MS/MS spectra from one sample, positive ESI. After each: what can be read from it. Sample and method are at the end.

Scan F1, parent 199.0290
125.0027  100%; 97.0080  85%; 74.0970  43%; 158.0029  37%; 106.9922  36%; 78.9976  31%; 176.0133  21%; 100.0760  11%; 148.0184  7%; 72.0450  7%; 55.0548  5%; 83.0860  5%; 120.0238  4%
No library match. No formula scored well. By mass alone: 72.0450 C3H6NO+, 55.0548 C4H7+. Observed at 476 s.

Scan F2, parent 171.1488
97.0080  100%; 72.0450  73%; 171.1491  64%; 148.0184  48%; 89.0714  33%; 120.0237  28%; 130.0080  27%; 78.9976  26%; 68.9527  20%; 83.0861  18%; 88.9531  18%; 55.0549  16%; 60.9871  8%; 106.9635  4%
Ion formula C9H19N2O+; adduct and structure open. Much of the strong signal is not assigned to this ion. Observed at 469 s.

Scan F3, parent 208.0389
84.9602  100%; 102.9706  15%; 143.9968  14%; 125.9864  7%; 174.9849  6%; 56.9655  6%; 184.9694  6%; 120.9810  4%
Reads as inorganic or metal-containing ion. Confidence 0.80. Observed at 468 s.

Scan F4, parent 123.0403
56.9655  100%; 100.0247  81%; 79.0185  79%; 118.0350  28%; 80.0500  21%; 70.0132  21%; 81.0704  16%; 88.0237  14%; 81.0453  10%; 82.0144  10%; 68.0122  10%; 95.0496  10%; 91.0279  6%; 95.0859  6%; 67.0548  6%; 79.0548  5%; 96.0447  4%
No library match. No formula scored well. By mass alone: 67.0548 C5H7+. Observed at 472 s.

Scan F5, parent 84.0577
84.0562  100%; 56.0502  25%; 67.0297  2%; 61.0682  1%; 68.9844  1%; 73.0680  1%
Ion C3H6N3+, likely [M+H]+ of C3H5N3; structure open. Observed at 469 s.

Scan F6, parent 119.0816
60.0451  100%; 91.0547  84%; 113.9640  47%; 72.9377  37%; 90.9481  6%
Tentative composition C4H11N2O2+. Much of the strong signal is not assigned to this ion. Observed at 474 s.

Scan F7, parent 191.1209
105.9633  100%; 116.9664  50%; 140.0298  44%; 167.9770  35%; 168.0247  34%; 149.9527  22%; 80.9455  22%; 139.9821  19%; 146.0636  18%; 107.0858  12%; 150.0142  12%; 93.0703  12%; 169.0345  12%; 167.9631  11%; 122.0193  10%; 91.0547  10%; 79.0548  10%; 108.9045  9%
Tentative composition C8H19N2OS+. This ion alone may not settle the call. Much of the strong signal is not assigned to this ion. Observed at 474 s.

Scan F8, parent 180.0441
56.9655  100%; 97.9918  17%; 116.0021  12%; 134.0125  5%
Reads as calcium adduct ion (CaC6H10N3O+). Confidence 0.90. Observed at 473 s.

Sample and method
Species: Arabidopsis thaliana
Acquired on: Q Exactive
Study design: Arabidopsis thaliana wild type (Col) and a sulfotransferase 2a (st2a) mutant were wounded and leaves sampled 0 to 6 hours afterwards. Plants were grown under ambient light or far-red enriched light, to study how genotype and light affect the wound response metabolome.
Material: leaves
Setting: ambient light
Genotype: sulfotransferase 2a mutant
Time: 1 h after wounding
Treatment: wounding
Extract: methanol-water (1:1)
Method: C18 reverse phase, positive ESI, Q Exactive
Project: Athaliana WT mutant 0-6h positive mode
MassIVE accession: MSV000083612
